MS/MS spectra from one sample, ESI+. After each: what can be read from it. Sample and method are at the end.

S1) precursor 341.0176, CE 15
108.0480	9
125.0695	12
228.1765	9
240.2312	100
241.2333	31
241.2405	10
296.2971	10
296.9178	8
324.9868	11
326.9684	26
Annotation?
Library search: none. No formula scored well. The spectrum may be mixed. Retention 1161 s.

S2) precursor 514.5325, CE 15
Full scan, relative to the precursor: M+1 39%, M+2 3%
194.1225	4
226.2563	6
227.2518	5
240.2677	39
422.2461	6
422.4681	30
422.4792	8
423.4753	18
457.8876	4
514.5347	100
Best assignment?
Tentative composition C36H68N+. Retention 1247 s.

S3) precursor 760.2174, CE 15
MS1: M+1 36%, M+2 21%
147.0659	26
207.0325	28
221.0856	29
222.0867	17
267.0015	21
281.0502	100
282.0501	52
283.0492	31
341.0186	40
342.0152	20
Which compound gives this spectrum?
Likely siloxane background ion. Confidence 0.95. Retention 1196 s.

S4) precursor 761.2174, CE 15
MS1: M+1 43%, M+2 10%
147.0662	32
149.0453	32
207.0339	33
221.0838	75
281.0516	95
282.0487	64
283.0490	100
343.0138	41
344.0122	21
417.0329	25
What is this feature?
Likely siloxane background ion. A better scan would help confirm this. Confidence 0.93. Retention 1267 s.

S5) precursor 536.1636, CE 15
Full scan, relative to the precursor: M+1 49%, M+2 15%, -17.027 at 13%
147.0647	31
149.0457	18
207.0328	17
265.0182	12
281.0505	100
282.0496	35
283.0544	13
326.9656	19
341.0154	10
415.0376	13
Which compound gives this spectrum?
Likely siloxane background ion. Confidence 0.95. Retention 1230 s.

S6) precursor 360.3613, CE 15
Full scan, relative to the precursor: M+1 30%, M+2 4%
117.1289	3
119.0874	6
162.0077	6
210.7777	4
268.2923	17
268.2998	75	C18H38N+ (C7H8 lost)
269.2988	7
269.3054	7
270.3064	5
360.3612	100	precursor
Identity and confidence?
[M]+ of C25H46N; a weak lead is Cetalkonium, CCCCCCCCCCCCCCCC[N+](C)(C)Cc1ccccc1 or something close to it. Class: Benzene and substituted derivatives. Confidence 0.58. Retention 1228 s.
Structure candidates for C25H46N [M]+, most likely first: 58% Cetalkonium, CCCCCCCCCCCCCCCC[N+](C)(C)Cc1ccccc1; 4% benzyl-diethyl-tetradecylazanium, CCCCCCCCCCCCCC[N+](CC)(CC)Cc1ccccc1; 38% something else

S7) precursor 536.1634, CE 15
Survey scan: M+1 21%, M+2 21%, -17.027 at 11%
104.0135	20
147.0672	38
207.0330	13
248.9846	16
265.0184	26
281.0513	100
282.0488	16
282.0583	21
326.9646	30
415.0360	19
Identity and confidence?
Likely siloxane background ion. Confidence 0.95. Retention 1192 s.

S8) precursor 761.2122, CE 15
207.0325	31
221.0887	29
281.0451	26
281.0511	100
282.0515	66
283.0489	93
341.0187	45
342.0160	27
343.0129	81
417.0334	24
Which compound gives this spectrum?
Likely siloxane background ion. A better scan would help confirm this. Confidence 0.92. The spectrum may be mixed. Retention 1180 s.

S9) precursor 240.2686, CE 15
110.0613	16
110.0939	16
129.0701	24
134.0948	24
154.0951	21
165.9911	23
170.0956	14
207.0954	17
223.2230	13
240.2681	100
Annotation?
Tentative composition C16H34N+. May be an in-source fragment. Some main peaks are unassigned, so the spectrum may be mixed. The spectrum may be mixed. Retention 1235 s.

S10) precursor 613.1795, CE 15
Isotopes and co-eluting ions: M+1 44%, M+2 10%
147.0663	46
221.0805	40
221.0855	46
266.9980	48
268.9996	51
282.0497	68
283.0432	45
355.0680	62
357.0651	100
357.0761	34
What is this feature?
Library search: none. Tentative formulas, best first: C25H33N4O12S+ 0.10. Retention 1178 s.

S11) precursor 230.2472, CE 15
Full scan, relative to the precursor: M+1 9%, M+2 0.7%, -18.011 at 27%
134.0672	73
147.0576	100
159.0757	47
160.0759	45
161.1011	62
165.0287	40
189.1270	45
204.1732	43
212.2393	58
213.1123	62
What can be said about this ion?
Tentative composition C14H32NO+. Some main peaks are unassigned, so the spectrum may be mixed. Retention 1259 s.

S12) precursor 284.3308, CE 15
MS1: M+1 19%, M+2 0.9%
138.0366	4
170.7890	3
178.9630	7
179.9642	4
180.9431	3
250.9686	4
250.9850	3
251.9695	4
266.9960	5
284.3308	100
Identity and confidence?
Tentative composition C19H42N+. A better scan would help confirm this. Retention 1172 s.

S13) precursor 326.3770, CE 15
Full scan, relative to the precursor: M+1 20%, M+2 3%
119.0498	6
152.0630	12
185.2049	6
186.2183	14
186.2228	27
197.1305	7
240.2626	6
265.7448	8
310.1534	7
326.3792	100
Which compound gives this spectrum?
Tentative composition C22H48N+. Retention 1186 s.

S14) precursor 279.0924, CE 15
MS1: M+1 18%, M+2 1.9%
154.0789	5
171.0337	9
173.0515	13
174.0545	4
201.0465	100	C12H10OP+ (C6H6 lost)
202.0509	11
248.9837	5
248.9915	6
265.0156	5
279.0937	42	precursor
Identity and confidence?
Tentatively Triphenylphosphine oxide, O=P(c1ccccc1)(c1ccccc1)c1ccccc1 (C18H15OP, [M+H]+). Class: Benzene and substituted derivatives. A better scan would help confirm this. Confidence 0.52. Retention 1171 s.
Structure candidates for C18H15OP [M+H]+, most likely first: 52% Triphenylphosphine oxide, O=P(c1ccccc1)(c1ccccc1)c1ccccc1; 48% something else

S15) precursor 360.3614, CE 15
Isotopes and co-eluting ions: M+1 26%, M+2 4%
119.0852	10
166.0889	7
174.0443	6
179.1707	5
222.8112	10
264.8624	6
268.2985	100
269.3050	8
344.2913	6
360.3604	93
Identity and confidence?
Ion formula C25H46N+; adduct and structure open. Retention 1162 s.

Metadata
Mass spectrometer: Waters SYNAPT G2-S
